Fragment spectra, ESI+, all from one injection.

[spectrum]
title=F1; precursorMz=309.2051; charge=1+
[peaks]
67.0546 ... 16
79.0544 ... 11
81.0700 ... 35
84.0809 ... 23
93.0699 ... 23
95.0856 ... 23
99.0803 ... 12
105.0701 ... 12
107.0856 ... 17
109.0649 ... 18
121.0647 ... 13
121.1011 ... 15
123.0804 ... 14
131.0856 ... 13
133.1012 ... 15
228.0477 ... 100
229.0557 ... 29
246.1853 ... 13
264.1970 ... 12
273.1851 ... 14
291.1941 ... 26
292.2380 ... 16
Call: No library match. No confident formula. Mass differences fit H2O to 291.1941, 2 H2O to 273.1851. Small ions: 131.0856 C10H11+, 107.0856 C8H11+, 105.0701 C8H9+, 95.0856 C7H11+, 93.0699 C7H9+, 84.0809 C5H10N+, 81.0700 C6H9+, 79.0544 C6H7+, 67.0546 C5H7+. Often a marker: 84.0809 (lysine or pipecolate immonium); isomers are possible. Retention time: 162 s.

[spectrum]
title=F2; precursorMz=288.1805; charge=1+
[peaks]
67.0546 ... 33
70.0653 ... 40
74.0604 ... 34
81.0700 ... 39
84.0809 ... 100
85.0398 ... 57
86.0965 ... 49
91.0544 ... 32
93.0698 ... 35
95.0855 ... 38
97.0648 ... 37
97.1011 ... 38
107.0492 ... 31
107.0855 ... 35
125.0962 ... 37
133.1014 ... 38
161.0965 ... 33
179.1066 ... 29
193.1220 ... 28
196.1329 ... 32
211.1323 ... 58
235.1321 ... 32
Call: Best ion formula, uncertain: C14H26NO5+. Confidence 0.55. Retention time: 140 s.
Fragment ions: 67.0546 C5H7+ | 70.0653 C4H8N+ | 74.0604 C3H8NO+ | 81.0700 C6H9+ | 84.0809 C5H10N+ | 86.0965 C5H12N+ | 91.0544 C7H7+ | 93.0698 C7H9+ | 95.0855 C7H11+ | 97.0648 C6H9O+ | 97.1011 C7H13+ | 107.0492 C7H7O+ | 107.0855 C8H11+ | 125.0962 C8H13O+ | 161.0965 C11H13O+ | 179.1066 C11H15O2+ | 193.1220 C12H17O2+ loss of C2H9NO3 | 196.1329 C11H18NO2+ loss of C3H8O3 | 211.1323 C12H19O3+ loss of C2H7NO2 | 235.1321 C14H19O3+ loss of 2 H2O + NH3

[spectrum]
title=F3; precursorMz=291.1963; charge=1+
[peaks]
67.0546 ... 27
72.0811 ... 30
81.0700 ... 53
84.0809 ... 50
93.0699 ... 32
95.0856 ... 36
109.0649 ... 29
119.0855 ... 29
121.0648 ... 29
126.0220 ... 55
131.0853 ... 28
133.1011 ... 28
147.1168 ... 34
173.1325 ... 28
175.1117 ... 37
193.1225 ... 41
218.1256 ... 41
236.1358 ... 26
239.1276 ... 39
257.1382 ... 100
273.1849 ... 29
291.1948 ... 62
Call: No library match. No confident formula. Mass differences fit H2O to 273.1849. Small ions: 173.1325 C13H17+, 147.1168 C11H15+, 131.0853 C10H11+, 119.0855 C9H11+, 95.0856 C7H11+, 93.0699 C7H9+, 84.0809 C5H10N+, 81.0700 C6H9+, 72.0811 C4H10N+, 67.0546 C5H7+. Often a marker: 84.0809 (lysine or pipecolate immonium); isomers are possible. Retention time: 162 s.

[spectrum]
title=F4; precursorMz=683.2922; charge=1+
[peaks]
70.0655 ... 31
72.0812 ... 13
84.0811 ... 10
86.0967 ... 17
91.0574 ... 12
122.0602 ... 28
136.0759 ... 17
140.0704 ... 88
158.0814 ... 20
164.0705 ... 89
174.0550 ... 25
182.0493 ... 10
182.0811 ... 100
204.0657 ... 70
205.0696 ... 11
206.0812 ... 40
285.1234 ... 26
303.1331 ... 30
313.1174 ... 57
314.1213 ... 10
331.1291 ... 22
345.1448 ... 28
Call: Best ion formula, uncertain: C29H43N6O13+. The call may need more than this one scan. Confidence 0.54. Retention time: 133 s.
Fragment ions: 70.0655 C4H8N+ | 72.0812 C4H10N+ | 84.0811 C5H10N+ | 86.0967 C5H12N+ | 122.0602 C7H8NO+ | 136.0759 C8H10NO+ | 140.0704 C7H10NO2+ | 158.0814 C7H12NO3+ | 164.0705 C9H10NO2+ | 174.0550 C10H8NO2+ | 182.0811 C9H12NO3+ | 204.0657 C11H10NO3+ | 206.0812 C11H12NO3+ | 285.1234 C16H17N2O3+

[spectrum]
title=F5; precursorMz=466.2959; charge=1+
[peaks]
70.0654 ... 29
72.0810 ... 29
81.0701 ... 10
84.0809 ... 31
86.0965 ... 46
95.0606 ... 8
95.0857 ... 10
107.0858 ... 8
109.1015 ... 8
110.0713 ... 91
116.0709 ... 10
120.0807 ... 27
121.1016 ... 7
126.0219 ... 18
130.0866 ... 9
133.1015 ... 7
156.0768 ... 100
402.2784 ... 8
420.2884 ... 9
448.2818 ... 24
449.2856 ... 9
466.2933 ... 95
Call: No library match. No confident formula. Small ions: 120.0807 C8H10N+, 116.0709 C5H10NO2+, 109.1015 C8H13+, 107.0858 C8H11+, 95.0857 C7H11+, 95.0606 C5H7N2+, 86.0965 C5H12N+, 84.0809 C5H10N+, 81.0701 C6H9+, 72.0810 C4H10N+, 70.0654 C4H8N+. Often a marker: 120.0807 (phenylalanine immonium), 84.0809 (lysine or pipecolate immonium), 70.0654 (proline immonium); isomers are possible. Retention time: 162 s.

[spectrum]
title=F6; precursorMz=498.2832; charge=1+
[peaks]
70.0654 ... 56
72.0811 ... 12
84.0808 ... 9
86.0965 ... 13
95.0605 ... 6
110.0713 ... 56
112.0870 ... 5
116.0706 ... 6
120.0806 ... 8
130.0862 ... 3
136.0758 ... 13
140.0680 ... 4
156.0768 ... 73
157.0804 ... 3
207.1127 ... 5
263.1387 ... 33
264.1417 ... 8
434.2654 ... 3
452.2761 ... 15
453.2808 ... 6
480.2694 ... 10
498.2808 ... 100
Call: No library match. Ranked ion formulas (unconfirmed): C24H40N3O8+ (score 0.30, explains 91%). Mass differences fit CH2O2 to 452.2761. Small ions: 120.0806 C8H10N+, 116.0706 C5H10NO2+, 95.0605 C5H7N2+, 86.0965 C5H12N+, 84.0808 C5H10N+, 72.0811 C4H10N+, 70.0654 C4H8N+. Often a marker: 86.0965 (leucine or isoleucine immonium), 70.0654 (proline immonium); isomers are possible. Retention time: 148 s.

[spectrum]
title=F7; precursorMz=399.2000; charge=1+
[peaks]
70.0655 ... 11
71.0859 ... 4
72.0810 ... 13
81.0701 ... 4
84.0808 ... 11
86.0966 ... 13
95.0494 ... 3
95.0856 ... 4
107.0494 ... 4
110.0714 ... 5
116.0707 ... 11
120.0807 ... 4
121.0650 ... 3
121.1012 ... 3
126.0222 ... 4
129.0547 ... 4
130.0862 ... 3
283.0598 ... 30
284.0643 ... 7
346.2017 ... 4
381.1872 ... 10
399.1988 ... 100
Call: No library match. No confident formula. Small ions: 120.0807 C8H10N+, 116.0707 C5H10NO2+, 95.0856 C7H11+, 86.0966 C5H12N+, 84.0808 C5H10N+, 81.0701 C6H9+, 72.0810 C4H10N+, 71.0859 C5H11+, 70.0655 C4H8N+. Often a marker: 86.0966 (leucine or isoleucine immonium), 84.0808 (lysine or pipecolate immonium), 70.0655 (proline immonium); isomers are possible. Retention time: 164 s.

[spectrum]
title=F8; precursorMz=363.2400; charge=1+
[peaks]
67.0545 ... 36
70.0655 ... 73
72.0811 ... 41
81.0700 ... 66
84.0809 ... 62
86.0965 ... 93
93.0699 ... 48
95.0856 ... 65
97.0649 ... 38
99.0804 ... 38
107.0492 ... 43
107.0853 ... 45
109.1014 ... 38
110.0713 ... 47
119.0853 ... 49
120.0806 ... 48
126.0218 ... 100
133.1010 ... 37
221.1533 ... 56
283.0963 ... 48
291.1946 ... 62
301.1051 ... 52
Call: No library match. No confident formula. Small ions: 120.0806 C8H10N+, 119.0853 C9H11+, 109.1014 C8H13+, 107.0853 C8H11+, 95.0856 C7H11+, 93.0699 C7H9+, 86.0965 C5H12N+, 84.0809 C5H10N+, 81.0700 C6H9+, 72.0811 C4H10N+, 70.0655 C4H8N+, 67.0545 C5H7+. Often a marker: 120.0806 (phenylalanine immonium), 86.0965 (leucine or isoleucine immonium), 84.0809 (lysine or pipecolate immonium); isomers are possible. Retention time: 154 s.

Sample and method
Species: Mus musculus
MS platform: Q Exactive
Preparation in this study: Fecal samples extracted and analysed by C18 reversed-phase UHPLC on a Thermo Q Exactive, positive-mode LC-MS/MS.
Medium: regular chow diet
Method: C18 RP UHPLC, Q Exactive, positive mode
Material: feces
Latitude and longitude as deposited: 42.06 N, 87.67 W
Time: before sleep disruption
Strain: C57BL/6N
Treatment: sleep disruption
Study: ONR MouseStudy
Keywords: Sleep Disruption
